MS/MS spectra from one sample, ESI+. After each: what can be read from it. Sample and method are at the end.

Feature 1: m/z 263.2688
104.9922 (4) 132.1382 (100)(C7H18NO+)
ID: Ion formula probably C14H35N2O2+. Confidence 0.74. tR 24.9 min.

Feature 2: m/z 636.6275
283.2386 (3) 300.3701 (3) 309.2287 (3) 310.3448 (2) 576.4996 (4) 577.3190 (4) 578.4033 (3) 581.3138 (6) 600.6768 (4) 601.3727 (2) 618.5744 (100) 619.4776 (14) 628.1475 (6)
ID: Ion formula probably C41H82NO3+. Some main peaks are unassigned, so the spectrum may be mixed. tR 25.0 min.

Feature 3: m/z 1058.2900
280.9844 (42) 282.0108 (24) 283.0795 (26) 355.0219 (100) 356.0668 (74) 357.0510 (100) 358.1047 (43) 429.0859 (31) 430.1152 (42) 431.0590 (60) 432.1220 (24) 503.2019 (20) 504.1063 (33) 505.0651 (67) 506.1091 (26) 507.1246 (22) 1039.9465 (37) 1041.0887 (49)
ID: Reads as siloxane background ion. This scan alone may not settle the call. Confidence 0.93. tR 25.2 min.

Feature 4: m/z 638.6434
266.2843 (17)(C18H36N+) 270.2793 (2) 283.2632 (9)(C18H35O2+) 284.2950 (34)(C18H38NO+) 302.3055 (7)(C18H40NO2+) 311.2945 (9)(C20H39O2+) 354.3732 (16)(C23H48NO+) 602.6244 (7)(C41H80NO+ (loss of 2 H2O)) 620.6343 (100)(C41H82NO2+ (loss of H2O))
ID: Probably Cer 41:0;O2, C41H83NO3, as [M+H]+. Confidence 0.82. tR 25.2 min.

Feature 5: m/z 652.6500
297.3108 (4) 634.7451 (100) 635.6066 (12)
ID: Ion formula probably C42H84NO3+. What was isolated is the M+2 isotope of that ion. tR 25.4 min.

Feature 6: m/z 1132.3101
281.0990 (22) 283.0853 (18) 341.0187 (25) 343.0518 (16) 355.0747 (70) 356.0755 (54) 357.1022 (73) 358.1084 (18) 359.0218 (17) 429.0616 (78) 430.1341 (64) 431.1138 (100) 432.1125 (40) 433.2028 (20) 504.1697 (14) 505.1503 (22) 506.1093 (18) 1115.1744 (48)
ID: Reads as siloxane background ion. This scan alone may not settle the call. Confidence 0.93. tR 25.6 min.

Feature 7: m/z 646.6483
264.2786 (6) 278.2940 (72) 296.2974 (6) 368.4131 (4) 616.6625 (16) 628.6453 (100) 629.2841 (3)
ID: Ion formula C43H84NO2+; adduct and structure open. This scan alone may not settle the call. tR 25.6 min.

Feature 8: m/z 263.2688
104.9921 (4) 132.1382 (100)(C7H18NO+)
ID: Ion formula probably C14H35N2O2+. Confidence 0.74. tR 25.6 min.

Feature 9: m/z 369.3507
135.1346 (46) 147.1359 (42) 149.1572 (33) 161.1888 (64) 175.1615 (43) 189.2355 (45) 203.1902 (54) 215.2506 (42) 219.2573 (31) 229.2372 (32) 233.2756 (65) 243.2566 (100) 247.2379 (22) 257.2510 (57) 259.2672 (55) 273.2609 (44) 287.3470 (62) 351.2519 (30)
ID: Ion formula C27H45+; adduct and structure open. This scan alone may not settle the call. Some main peaks are unassigned, so the spectrum may be mixed. tR 25.6 min.

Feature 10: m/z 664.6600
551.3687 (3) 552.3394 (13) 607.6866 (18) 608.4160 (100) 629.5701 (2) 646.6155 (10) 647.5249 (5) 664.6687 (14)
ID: Ion formula C43H86NO3+; adduct and structure open. This scan alone may not settle the call. Some main peaks are unassigned, so the spectrum may be mixed. tR 25.7 min.

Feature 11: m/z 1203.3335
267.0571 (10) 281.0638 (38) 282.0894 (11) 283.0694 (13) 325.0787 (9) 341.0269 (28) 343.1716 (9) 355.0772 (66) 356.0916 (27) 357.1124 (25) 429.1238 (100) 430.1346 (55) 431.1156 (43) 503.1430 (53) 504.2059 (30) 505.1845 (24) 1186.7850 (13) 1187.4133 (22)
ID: Reads as siloxane background ion. This scan alone may not settle the call. Confidence 0.93. tR 25.9 min.

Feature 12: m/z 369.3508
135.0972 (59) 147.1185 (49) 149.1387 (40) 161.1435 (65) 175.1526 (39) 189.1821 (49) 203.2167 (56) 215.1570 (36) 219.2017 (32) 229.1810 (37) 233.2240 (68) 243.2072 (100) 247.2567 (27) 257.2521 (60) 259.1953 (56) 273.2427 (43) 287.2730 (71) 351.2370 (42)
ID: Ion formula C27H45+; adduct and structure open. This scan alone may not settle the call. Some main peaks are unassigned, so the spectrum may be mixed. tR 26.0 min.

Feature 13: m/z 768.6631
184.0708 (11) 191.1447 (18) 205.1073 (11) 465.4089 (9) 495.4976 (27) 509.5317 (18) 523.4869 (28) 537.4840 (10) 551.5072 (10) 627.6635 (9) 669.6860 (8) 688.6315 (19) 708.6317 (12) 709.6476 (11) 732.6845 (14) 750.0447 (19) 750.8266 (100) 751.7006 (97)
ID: Ion formula probably C53H86NO2+. This scan alone may not settle the call. tR 26.0 min.

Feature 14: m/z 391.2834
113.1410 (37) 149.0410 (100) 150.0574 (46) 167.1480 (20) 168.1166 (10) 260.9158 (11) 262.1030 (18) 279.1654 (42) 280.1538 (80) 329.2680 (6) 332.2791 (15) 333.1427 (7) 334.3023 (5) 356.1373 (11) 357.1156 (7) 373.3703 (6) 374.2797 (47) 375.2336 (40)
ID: Ion formula probably C24H39O4+. Some main peaks are unassigned, so the spectrum may be mixed. tR 26.0 min.

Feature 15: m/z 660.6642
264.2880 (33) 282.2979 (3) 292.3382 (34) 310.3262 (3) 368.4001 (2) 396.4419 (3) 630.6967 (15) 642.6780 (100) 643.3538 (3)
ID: Ion formula C44H86NO2+; adduct and structure open. This scan alone may not settle the call. Some main peaks are unassigned, so the spectrum may be mixed. tR 26.1 min.

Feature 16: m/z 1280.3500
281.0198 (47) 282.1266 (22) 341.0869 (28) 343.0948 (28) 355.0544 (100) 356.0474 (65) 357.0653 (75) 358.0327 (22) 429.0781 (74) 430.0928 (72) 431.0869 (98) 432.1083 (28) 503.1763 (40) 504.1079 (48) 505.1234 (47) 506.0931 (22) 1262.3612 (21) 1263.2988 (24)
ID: Reads as siloxane background ion. This scan alone may not settle the call. Confidence 0.93. tR 26.2 min.

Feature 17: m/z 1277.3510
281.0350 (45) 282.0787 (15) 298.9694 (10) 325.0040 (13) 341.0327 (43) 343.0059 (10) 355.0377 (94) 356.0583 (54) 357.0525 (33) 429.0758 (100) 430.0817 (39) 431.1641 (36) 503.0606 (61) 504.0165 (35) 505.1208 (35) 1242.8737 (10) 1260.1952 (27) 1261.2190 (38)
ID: Reads as siloxane background ion. This scan alone may not settle the call. Confidence 0.93. tR 26.3 min.

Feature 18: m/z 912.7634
277.2034 (2) 599.5988 (3) 601.5617 (100) 613.5186 (4)(C40H69O4+) 615.5532 (3) 877.7504 (4) 895.2278 (11) 895.8373 (67)
ID: Ion formula probably C57H102NO7+. This scan alone may not settle the call. Confidence 0.83. tR 26.4 min.

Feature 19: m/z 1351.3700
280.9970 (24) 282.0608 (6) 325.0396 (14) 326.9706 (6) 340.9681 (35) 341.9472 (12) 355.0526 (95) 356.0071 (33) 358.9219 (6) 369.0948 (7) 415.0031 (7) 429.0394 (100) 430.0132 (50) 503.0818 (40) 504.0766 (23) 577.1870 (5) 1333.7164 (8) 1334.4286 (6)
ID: Reads as siloxane background ion. This scan alone may not settle the call. Confidence 0.93. tR 26.4 min.

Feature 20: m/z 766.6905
467.4243 (100) 468.1307 (2) 493.4484 (61) 495.4398 (43)(C31H59O4+) 507.4268 (5) 509.4904 (7)(C33H65O3+) 521.4783 (65) 523.4631 (9) 535.4684 (3) 549.4864 (66)(C35H65O4+) 577.5201 (32)(C37H69O4+) 748.8781 (5) 749.6889 (23)
ID: Ion formula C47H92NO6+; adduct and structure open. This scan alone may not settle the call. Confidence 0.97. tR 26.7 min.

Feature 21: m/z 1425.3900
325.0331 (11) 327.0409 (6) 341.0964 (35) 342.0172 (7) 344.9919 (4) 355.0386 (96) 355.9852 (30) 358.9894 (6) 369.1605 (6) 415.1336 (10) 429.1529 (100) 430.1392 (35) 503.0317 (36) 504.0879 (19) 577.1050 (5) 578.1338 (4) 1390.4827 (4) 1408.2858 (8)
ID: Reads as siloxane background ion. This scan alone may not settle the call. Confidence 0.93. tR 26.8 min.

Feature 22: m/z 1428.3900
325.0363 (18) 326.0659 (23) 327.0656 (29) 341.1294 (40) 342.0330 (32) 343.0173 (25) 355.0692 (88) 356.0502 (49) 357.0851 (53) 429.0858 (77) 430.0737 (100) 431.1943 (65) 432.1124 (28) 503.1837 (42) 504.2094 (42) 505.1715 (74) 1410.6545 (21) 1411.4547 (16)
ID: Reads as siloxane background ion. This scan alone may not settle the call. Confidence 0.85. tR 26.8 min.

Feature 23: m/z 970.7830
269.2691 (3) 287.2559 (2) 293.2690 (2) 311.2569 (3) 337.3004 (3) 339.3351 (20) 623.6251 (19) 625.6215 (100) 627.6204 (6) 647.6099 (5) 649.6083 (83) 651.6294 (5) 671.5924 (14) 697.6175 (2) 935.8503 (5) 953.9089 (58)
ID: Ion formula probably C63H104NO6+. tR 26.8 min.

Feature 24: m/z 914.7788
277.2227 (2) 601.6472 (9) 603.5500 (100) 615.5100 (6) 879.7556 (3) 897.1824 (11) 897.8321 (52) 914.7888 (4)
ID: Ion formula C57H104NO7+; adduct and structure open. This scan alone may not settle the call. tR 26.8 min.

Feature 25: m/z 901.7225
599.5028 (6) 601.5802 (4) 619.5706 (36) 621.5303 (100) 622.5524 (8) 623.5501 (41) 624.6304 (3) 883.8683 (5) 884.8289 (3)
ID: Ion formula C57H98NaO6+; adduct and structure open. This scan alone may not settle the call. tR 26.9 min.

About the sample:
Source: Homo sapiens
Instrument: LTQ Velos ETD
Study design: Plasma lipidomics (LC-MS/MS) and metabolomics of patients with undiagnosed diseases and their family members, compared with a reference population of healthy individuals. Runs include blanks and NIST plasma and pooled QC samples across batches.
This injection: material: blood plasma; method: LC-MS/MS lipidomics, positive mode
Project: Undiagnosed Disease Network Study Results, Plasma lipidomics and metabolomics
